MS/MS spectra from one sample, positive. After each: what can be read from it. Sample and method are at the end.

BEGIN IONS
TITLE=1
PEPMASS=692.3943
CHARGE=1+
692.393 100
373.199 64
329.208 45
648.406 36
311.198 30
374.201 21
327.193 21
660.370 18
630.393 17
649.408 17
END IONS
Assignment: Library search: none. Formula: undetermined. Neutral losses: CH4O to 660.370, CO2 to 648.406. Retention 361 s.

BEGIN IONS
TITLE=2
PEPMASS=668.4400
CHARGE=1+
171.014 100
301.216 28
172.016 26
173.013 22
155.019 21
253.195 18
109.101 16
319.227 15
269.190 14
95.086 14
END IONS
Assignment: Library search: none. Formula candidates: C33H68NO8P2+ (100% of fragment height). Small ions: 109.101 C8H13+, 95.086 C7H11+. Retention 363 s.

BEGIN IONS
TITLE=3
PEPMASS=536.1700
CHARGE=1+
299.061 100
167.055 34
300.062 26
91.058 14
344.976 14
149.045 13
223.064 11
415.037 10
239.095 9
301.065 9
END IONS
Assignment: Likely siloxane background ion. Retention 364 s.

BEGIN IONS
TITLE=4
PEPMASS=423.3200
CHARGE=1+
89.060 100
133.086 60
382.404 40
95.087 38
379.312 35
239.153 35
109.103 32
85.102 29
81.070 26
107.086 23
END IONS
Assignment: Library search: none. Formula: undetermined. Small ions: 107.086 C8H11+, 89.060 C4H9O2+, 85.102 C6H13+, 81.070 C6H9+. Commonly read as 89.060 (polyethylene glycol unit), though other structures fit. Retention 365 s.

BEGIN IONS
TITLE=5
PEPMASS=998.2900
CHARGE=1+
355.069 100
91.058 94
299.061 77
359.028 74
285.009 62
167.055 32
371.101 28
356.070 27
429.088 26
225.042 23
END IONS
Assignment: Likely siloxane background ion. Retention 365 s.

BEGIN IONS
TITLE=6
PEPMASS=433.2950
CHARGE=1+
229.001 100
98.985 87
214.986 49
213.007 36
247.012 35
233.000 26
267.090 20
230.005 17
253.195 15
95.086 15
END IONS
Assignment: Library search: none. Formula: undetermined. Small ions: 95.086 C7H11+. Retention 366 s.

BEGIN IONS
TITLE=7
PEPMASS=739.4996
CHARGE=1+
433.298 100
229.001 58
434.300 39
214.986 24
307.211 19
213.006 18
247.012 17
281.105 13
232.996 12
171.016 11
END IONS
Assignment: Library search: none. Formula candidates: C40H72N2O8P+ (93% of fragment height). Retention 367 s.

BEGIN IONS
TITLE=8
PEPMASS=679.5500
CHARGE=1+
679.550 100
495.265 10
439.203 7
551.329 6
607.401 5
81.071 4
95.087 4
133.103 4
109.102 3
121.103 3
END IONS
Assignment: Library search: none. Formula: undetermined. Retention 368 s.

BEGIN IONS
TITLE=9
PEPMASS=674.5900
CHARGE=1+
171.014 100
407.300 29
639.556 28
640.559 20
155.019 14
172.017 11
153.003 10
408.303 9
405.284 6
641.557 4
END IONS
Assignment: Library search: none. Formula candidates: C43H80NO2S+ (53% of fragment height). Under C43H80NO2S+: peaks explained: 639.556 C43H75OS+, 405.284 C25H41O2S+. Neutral losses: H2O + NH3 to 639.556. Retention 381 s.

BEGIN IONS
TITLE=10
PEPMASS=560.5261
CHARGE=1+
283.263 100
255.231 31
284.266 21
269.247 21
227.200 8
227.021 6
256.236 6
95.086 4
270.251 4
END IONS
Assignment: Best ion formula, uncertain: C33H70NO5+. Retention 383 s.
Peaks:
- 95.086: C7H11+
- 227.200: C14H27O2+
- 255.231: C16H31O2+
- 269.247: C17H33O2+
- 283.263: C18H35O2+

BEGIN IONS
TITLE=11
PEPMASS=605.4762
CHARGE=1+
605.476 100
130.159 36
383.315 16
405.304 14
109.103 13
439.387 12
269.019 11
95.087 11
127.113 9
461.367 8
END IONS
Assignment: Best ion formula, uncertain: C35H66NaO6+. Retention 406 s.

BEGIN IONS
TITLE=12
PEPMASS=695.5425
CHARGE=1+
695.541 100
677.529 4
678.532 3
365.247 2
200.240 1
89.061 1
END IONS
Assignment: Likely inorganic or metal-containing ion. A better scan would help confirm this. Retention 418 s.

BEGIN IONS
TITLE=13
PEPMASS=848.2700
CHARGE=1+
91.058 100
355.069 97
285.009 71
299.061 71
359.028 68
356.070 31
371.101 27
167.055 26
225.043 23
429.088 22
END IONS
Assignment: Likely siloxane background ion. Retention 421 s.

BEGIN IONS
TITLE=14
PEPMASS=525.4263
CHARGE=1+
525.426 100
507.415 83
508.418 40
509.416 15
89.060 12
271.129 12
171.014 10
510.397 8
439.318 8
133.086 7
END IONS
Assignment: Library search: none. Formula: undetermined. Neutral losses: H2O to 507.415. Small ions: 89.060 C4H9O2+. Retention 444 s.

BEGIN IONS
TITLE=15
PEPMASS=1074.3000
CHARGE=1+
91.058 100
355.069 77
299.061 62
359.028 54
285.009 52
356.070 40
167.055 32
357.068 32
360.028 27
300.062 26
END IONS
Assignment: Likely siloxane background ion. Retention 453 s.

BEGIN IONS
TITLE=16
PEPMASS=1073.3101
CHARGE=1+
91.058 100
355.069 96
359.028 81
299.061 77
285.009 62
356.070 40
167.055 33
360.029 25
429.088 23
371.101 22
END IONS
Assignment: Likely siloxane background ion. Retention 459 s.

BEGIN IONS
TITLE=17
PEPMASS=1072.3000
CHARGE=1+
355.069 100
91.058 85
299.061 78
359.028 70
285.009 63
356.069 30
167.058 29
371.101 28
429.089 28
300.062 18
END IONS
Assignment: Likely siloxane background ion. Retention 460 s.

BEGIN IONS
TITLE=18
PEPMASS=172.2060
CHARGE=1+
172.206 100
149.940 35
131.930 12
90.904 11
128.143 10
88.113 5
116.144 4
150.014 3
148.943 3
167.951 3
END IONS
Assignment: Best ion formula, uncertain: C11H26N+. Retention 463 s.

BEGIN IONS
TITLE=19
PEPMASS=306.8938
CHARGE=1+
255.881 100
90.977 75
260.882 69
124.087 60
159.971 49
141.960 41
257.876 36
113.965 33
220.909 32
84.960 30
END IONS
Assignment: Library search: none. Formula: undetermined. Retention 465 s.

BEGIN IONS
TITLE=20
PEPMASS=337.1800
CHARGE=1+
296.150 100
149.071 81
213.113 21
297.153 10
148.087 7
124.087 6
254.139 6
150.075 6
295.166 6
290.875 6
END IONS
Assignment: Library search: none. Formula: undetermined. Small ions: 148.087 C8H10N3+, 124.087 C6H10N3+. Retention 465 s.

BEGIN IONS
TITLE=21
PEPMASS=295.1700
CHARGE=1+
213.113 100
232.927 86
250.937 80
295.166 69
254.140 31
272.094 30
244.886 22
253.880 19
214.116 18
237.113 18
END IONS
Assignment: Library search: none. Formula: undetermined. Retention 468 s.

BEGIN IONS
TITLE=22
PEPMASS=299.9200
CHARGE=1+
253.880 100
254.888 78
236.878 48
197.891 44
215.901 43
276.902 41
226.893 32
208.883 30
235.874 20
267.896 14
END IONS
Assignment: Likely inorganic or metal-containing ion. Retention 471 s.

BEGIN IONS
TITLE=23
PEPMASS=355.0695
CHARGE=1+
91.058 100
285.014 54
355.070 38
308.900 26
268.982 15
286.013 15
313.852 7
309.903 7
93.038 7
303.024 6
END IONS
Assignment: Likely siloxane background ion. Retention 488 s.

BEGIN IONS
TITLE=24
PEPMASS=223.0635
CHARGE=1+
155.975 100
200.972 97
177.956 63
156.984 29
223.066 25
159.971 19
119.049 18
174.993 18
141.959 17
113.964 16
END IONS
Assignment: Likely inorganic or metal-containing ion. Retention 488 s.

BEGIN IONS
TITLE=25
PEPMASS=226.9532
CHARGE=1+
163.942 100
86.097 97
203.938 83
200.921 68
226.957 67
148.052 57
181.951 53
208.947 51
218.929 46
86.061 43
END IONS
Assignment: Likely inorganic or metal-containing ion. Retention 489 s.

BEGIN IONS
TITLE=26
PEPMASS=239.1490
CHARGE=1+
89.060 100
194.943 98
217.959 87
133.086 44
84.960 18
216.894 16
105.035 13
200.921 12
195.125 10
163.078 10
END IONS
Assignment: [M+H]+ of C10H22O6; probably pentaethylene glycol, OCCOCCOCCOCCOCCO or a near isomer. Some main peaks are unassigned, so the spectrum may be mixed. Retention 494 s.

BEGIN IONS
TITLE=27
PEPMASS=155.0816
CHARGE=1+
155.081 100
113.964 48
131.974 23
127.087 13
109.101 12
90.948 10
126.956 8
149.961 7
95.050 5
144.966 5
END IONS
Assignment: Best ion formula, uncertain: C7H11N2O2+. Retention 504 s.

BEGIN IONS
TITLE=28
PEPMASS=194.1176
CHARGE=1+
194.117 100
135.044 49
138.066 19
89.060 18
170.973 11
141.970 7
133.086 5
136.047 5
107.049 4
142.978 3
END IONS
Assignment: Best ion formula, uncertain: C11H16NO2+. A better scan would help confirm this. Retention 523 s.
Peaks:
- 107.049: C7H7O+ (loss of C4H9NO)
- 135.044: C8H7O2+ (loss of C3H9N)
- 194.117: C11H16NO2+ precursor

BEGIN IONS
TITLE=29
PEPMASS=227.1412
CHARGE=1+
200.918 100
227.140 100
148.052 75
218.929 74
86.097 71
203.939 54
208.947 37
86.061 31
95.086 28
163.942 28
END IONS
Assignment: Best ion formula, uncertain: C11H19N2O3+. Retention 526 s.

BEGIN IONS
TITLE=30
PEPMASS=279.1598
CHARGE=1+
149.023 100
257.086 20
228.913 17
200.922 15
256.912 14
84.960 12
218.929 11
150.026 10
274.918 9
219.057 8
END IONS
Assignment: C16H23O4+; most likely C16H22O4 as [M+H]+. No structure assigned. Retention 537 s.

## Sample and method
Organism listed for the study: Homo sapiens
Acquired on: Q Exactive
Study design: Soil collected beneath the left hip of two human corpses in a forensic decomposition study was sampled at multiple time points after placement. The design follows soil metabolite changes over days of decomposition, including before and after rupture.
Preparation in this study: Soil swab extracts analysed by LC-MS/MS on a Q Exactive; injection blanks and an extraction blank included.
This injection: setting: pine forest; treatment: corpse decomposition; material: soil beneath corpse left hip; time: 0 days since placement; health: pre rupture
Title: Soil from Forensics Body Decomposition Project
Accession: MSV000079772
